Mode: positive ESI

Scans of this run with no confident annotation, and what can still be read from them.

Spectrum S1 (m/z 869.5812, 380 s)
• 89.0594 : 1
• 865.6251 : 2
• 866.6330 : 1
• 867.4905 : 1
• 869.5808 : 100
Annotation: Ion formula probably C42H86NaO16+. This ion alone may not settle the call.

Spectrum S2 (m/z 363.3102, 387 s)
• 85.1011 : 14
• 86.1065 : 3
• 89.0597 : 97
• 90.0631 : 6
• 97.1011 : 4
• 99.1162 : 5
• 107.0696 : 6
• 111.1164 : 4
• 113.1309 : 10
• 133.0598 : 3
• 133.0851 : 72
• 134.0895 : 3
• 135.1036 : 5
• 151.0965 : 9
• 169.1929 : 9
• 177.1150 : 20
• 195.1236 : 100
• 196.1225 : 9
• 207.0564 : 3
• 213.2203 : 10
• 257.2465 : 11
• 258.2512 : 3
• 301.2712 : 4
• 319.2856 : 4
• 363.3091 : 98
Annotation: Ion formula C20H43O5+; adduct and structure open. Class: Organooxygen compounds.

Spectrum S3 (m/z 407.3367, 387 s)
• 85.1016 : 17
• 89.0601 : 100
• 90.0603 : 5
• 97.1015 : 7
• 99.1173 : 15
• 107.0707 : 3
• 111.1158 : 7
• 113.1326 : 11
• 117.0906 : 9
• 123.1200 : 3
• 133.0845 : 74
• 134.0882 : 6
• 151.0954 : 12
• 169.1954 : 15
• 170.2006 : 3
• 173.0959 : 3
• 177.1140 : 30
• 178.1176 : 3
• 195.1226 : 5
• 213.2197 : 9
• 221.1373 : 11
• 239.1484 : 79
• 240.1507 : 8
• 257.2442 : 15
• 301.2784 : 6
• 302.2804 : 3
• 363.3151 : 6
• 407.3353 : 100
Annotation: [M+H]+ of C22H46O6; probably Laureth-5, CCCCCCCCCCCCOCCOCCOCCOCCOCCO or a near isomer.
Ranked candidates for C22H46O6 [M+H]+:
- Laureth-5, CCCCCCCCCCCCOCCOCCOCCOCCOCCO, p=70%
- CCCCCCCCC(C)CCOCCOCCOCCOCCOCCO, p=4%
- CCCCCCC(C)CCCCOCCOCCOCCOCCOCCO, p=3%
- other, p=23%

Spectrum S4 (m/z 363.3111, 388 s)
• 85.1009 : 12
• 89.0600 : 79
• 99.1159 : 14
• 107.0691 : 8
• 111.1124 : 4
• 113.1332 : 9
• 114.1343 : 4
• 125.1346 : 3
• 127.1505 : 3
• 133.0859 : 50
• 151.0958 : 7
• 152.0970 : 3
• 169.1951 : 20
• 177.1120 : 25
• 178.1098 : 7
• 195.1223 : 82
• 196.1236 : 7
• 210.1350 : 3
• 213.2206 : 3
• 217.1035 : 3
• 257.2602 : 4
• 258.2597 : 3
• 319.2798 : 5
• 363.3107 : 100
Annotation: [M+H]+ of C20H42O5; a weak lead is 3,6,9,12-Tetraoxatetracosan-1-ol, CCCCCCCCCCCCOCCOCCOCCOCCO or something close to it.
Ranked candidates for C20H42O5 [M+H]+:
- 3,6,9,12-Tetraoxatetracosan-1-ol, CCCCCCCCCCCCOCCOCCOCCOCCO, p=40%
- other, p=60%

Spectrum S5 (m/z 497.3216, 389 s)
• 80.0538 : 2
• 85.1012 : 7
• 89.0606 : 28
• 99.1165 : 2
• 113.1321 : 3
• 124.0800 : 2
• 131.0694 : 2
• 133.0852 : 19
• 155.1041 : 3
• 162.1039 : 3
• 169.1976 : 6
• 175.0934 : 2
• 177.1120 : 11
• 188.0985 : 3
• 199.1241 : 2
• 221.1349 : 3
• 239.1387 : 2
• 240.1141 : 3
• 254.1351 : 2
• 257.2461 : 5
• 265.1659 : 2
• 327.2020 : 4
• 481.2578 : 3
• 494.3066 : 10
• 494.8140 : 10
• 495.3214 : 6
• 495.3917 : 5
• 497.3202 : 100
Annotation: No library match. Formula: undetermined. Low-mass fragments fit 113.1321 C8H17+, 99.1165 C7H15+, 85.1012 C6H13+.

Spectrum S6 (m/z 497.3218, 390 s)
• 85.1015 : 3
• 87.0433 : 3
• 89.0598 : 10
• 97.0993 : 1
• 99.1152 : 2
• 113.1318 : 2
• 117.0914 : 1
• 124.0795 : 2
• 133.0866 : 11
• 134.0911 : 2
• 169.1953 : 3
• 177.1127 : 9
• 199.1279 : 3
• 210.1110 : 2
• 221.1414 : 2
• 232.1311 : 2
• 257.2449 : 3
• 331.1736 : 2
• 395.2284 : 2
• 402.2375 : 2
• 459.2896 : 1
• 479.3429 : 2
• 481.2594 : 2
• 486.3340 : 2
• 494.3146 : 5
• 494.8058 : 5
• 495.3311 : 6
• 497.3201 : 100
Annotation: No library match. Formula: undetermined. Low-mass fragments fit 89.0598 C4H9O2+, 87.0433 C4H7O2+, 85.1015 C6H13+.

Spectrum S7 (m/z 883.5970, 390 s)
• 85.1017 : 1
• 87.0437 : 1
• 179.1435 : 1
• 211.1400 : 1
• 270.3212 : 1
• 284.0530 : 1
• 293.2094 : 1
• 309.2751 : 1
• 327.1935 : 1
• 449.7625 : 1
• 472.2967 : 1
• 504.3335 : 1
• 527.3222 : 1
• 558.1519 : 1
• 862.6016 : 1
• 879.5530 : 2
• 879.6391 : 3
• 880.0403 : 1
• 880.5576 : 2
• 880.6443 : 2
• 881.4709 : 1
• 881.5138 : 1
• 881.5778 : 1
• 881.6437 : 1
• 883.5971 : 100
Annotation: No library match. Formula: undetermined. Low-mass fragments fit 87.0437 C4H7O2+, 85.1017 C6H13+.

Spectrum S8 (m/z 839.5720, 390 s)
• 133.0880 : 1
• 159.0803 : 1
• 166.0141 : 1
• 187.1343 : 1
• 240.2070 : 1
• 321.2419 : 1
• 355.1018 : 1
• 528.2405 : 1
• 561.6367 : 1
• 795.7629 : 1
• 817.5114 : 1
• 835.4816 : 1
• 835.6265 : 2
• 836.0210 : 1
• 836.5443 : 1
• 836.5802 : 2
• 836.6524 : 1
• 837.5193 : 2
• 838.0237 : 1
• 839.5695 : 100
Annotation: Ion formula probably C41H84NaO15+. This ion alone may not settle the call.

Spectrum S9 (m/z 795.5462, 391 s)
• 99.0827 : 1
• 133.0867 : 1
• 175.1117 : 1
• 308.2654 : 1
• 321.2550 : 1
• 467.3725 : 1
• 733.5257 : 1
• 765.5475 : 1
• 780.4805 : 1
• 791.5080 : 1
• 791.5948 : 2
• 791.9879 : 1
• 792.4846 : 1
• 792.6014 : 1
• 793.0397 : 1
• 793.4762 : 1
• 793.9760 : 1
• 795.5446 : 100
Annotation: Ion formula probably C39H80NaO14+. This ion alone may not settle the call.

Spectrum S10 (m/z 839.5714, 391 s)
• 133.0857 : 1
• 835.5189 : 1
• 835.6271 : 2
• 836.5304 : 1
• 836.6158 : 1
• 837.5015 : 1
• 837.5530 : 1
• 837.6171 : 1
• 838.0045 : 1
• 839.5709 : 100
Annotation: Ion formula probably C41H84NaO15+. This ion alone may not settle the call.

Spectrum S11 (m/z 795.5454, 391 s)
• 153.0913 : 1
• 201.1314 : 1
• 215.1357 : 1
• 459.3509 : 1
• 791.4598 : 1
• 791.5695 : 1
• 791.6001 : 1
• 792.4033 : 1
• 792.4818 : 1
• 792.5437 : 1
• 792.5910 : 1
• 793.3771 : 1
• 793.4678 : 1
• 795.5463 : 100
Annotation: Ion formula probably C39H80NaO14+. This ion alone may not settle the call.

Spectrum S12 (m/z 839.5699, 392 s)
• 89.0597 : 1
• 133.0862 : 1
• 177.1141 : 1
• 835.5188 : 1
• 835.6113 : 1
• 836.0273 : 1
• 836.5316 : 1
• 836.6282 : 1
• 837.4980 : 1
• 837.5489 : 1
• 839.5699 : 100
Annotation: Ion formula probably C41H84NaO15+. This ion alone may not settle the call.

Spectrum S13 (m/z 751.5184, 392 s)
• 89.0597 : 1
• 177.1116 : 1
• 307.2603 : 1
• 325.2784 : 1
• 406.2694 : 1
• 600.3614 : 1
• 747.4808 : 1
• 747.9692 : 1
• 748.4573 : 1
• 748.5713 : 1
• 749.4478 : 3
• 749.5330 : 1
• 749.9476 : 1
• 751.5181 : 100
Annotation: Ion formula probably C37H76NaO13+. This ion alone may not settle the call.

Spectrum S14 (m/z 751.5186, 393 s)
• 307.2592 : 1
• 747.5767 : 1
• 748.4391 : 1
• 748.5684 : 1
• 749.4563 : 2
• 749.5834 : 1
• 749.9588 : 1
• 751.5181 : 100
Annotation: Ion formula probably C37H76NaO13+. This ion alone may not settle the call.

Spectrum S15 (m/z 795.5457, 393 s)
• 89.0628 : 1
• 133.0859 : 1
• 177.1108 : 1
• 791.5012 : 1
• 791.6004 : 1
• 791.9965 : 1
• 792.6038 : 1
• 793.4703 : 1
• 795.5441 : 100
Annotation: Ion formula probably C39H80NaO14+. This ion alone may not settle the call.

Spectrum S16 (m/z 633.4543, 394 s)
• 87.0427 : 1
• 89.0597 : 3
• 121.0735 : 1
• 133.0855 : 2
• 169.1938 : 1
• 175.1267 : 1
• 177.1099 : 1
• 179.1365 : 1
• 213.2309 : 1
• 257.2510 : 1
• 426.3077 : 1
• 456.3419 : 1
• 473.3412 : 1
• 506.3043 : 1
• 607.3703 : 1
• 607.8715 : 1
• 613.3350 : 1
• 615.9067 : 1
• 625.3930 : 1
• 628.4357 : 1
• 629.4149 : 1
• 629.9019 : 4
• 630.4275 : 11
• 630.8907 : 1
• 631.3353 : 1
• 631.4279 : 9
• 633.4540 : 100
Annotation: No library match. Formula: undetermined. Low-mass fragments fit 133.0855 C6H13O3+, 89.0597 C4H9O2+.

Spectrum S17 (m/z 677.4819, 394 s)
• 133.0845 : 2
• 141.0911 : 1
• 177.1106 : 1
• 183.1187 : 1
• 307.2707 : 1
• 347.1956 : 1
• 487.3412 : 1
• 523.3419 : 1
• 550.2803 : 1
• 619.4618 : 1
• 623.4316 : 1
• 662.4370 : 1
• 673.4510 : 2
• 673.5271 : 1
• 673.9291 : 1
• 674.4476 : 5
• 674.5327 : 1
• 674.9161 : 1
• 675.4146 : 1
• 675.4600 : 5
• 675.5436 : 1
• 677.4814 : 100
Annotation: Ion formula C34H70NaO11+; adduct and structure open. This ion alone may not settle the call.

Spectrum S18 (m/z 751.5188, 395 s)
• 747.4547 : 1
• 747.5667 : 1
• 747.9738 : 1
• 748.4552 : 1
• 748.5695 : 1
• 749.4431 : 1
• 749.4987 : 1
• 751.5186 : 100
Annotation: Ion formula C37H76NaO13+; adduct and structure open. This ion alone may not settle the call.

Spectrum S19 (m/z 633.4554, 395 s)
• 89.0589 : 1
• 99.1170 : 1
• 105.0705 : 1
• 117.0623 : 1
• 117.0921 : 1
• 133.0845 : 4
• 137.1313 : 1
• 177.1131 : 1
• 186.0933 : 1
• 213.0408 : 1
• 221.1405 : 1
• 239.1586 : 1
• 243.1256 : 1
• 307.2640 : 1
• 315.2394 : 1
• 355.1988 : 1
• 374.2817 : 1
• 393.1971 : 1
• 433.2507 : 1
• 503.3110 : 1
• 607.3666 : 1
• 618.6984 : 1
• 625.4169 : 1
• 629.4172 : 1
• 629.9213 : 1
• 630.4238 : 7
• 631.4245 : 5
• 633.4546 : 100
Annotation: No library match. Formula: undetermined. Low-mass fragments fit 99.1170 C7H15+, 89.0589 C4H9O2+.
